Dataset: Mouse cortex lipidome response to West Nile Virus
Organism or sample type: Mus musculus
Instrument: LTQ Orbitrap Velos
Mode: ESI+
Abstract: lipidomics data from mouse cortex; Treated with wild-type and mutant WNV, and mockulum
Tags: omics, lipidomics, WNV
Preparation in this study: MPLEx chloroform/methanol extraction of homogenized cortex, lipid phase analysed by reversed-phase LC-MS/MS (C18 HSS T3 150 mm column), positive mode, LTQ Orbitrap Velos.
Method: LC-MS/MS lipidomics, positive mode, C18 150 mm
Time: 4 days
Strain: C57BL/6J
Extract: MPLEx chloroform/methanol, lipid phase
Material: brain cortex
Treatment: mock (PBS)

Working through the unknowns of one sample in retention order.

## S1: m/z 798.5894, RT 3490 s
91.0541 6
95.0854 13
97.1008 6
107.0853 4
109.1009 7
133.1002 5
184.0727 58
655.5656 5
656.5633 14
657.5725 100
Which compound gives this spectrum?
Neutral losses: C2H8NO4P to 657.5725. By mass alone: 133.1002 C10H13+, 109.1009 C8H13+, 97.1008 C7H13+, 95.0854 C7H11+, 91.0541 C7H7+.

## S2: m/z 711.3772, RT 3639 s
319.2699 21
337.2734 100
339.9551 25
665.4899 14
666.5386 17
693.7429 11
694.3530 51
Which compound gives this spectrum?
Candidate ion formulas, none certain: C34H55N4O12+ 0.41. Neutral losses: NH3 to 694.3530.

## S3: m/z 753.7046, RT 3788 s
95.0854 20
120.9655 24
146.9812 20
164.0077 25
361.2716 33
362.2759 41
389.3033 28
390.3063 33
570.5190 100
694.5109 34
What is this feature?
By mass alone: 95.0854 C7H11+.

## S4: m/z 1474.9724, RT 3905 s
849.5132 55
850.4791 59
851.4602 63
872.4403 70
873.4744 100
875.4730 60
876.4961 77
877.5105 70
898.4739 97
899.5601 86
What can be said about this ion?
Tentative composition C81H144NaO17P2+. The selected precursor is its M+1 isotope peak.

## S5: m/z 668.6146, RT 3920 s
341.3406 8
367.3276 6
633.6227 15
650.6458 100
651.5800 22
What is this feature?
Tentative composition C41H82NO5+. Some main peaks are unassigned, so the spectrum may be mixed.

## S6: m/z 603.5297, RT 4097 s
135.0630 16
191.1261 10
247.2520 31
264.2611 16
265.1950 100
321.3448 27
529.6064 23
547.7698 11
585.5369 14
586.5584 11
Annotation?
Ion formula C39H71O4+; adduct and structure open. This scan alone may not settle the call.

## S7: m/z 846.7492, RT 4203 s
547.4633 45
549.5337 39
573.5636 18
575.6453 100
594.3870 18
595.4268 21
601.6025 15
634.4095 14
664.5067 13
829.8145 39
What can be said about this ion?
Tentative composition C53H100NO6+.

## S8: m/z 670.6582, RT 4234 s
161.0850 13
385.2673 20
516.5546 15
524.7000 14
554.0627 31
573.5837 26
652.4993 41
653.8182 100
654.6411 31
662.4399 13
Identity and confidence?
Tentative composition C42H86NO4+. The selected precursor is its M+2 isotope peak.

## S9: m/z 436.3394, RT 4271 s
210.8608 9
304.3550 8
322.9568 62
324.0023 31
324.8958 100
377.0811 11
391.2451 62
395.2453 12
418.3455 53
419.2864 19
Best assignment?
Tentative composition C26H46NO4+. This scan alone may not settle the call. Some main peaks are unassigned, so the spectrum may be mixed.

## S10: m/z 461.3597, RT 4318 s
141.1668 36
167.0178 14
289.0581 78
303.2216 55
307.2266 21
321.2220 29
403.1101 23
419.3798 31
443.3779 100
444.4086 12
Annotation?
Tentative composition C29H49O4+. This ion alone may not settle the call. Some main peaks are unassigned, so the spectrum may be mixed.

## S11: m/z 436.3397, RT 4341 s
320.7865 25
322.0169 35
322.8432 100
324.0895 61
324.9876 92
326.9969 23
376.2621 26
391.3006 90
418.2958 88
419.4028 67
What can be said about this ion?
Tentative composition C26H46NO4+. Some main peaks are unassigned, so the spectrum may be mixed.

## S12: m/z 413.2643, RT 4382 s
189.1298 4
255.2244 6
269.1917 6
301.1799 100 C19H25O3+
325.2398 5
353.1936 10
354.2973 5
371.1811 5
377.2442 7
395.2634 30
What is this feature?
Tentative composition C24H38NaO4+.

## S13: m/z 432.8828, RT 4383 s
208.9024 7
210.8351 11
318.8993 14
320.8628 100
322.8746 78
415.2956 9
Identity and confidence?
Reads as inorganic or metal-containing ion. This scan alone may not settle the call.

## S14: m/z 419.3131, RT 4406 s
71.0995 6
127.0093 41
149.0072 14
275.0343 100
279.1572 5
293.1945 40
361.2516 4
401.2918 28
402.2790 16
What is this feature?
Ion formula C26H43O4+; adduct and structure open. This scan alone may not settle the call. Some main peaks are unassigned, so the spectrum may be mixed.

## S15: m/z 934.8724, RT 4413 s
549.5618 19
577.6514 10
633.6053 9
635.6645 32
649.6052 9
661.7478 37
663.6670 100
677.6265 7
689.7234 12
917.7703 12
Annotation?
Tentative composition C59H116NO6+.

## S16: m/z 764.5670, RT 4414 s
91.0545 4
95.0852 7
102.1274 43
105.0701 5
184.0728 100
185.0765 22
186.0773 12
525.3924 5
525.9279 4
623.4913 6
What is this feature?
By mass alone: 105.0701 C8H9+, 102.1274 C6H16N+, 95.0852 C7H11+.

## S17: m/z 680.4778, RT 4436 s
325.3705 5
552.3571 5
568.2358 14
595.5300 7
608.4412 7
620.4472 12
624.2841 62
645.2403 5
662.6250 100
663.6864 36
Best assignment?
Tentative composition C42H67NO4P+. This ion alone may not settle the call. Some main peaks are unassigned, so the spectrum may be mixed.

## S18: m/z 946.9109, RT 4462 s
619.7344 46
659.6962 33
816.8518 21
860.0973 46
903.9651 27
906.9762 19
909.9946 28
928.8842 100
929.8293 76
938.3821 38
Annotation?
Tentative composition C61H120NO5+. This scan alone may not settle the call.

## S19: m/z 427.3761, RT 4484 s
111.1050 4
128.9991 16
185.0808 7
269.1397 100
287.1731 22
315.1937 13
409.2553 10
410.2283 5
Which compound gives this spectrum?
Ion formula C26H51O4+; adduct and structure open. This scan alone may not settle the call. Some main peaks are unassigned, so the spectrum may be mixed.

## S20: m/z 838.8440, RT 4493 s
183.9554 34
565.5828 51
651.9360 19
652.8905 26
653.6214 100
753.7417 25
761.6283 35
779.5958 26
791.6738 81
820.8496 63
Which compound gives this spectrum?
Tentative composition C54H110NO4+. The selected precursor is its M+2 isotope peak.

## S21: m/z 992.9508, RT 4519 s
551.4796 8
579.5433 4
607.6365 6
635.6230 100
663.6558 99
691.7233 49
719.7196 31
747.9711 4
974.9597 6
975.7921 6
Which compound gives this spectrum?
Tentative composition C63H126NO6+.

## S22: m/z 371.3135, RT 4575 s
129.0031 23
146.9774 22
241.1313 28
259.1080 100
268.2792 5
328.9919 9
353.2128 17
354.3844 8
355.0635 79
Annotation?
Ion formula C22H43O4+; adduct and structure open. This scan alone may not settle the call. Some main peaks are unassigned, so the spectrum may be mixed.

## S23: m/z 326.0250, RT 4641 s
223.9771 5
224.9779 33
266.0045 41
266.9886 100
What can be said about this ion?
Candidate ion formulas, none certain: C12H12N3O4S2+ 0.80. Top candidate: [M+H]+ of C12H11N3O4S2. Assuming C12H12N3O4S2+: fragments: 266.9886 C10H7N2O3S2+, 266.0045 C10H8N3O2S2+, 224.9779 C8H5N2O2S2+. Neutral losses: C2H4O2 to 266.0045.

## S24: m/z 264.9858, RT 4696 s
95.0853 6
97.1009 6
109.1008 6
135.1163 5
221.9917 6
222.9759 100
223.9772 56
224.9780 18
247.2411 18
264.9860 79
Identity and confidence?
Neutral losses: C2H2O to 222.9759.

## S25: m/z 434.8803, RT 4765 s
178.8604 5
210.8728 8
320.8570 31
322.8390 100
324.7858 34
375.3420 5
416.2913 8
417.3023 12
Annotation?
Reads as inorganic or metal-containing ion. This scan alone may not settle the call.

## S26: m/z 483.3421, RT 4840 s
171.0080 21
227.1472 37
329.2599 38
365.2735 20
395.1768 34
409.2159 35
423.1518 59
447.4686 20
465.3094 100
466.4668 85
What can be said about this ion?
Tentative composition C29H48NaO4+. This ion alone may not settle the call.

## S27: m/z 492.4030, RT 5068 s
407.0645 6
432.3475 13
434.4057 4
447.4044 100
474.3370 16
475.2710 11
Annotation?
Candidate ion formulas, none certain: C30H54NO4+ 0.10.

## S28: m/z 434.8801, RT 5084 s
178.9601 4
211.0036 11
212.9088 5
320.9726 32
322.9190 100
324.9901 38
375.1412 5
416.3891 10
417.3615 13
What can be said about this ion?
Reads as inorganic or metal-containing ion. This scan alone may not settle the call.

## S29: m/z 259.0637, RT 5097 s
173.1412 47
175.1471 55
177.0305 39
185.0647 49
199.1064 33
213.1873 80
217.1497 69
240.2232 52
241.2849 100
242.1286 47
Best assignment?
Neutral losses: C2H2O3 to 185.0647.

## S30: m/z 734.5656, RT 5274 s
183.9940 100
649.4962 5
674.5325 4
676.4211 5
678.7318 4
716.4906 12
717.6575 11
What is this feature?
Ion formula C40H81NO8P+; adduct and structure open.

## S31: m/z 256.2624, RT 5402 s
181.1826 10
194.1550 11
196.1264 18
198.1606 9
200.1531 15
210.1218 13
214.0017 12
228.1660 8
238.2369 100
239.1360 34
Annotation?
Tentative composition C16H34NO+. Some main peaks are unassigned, so the spectrum may be mixed.
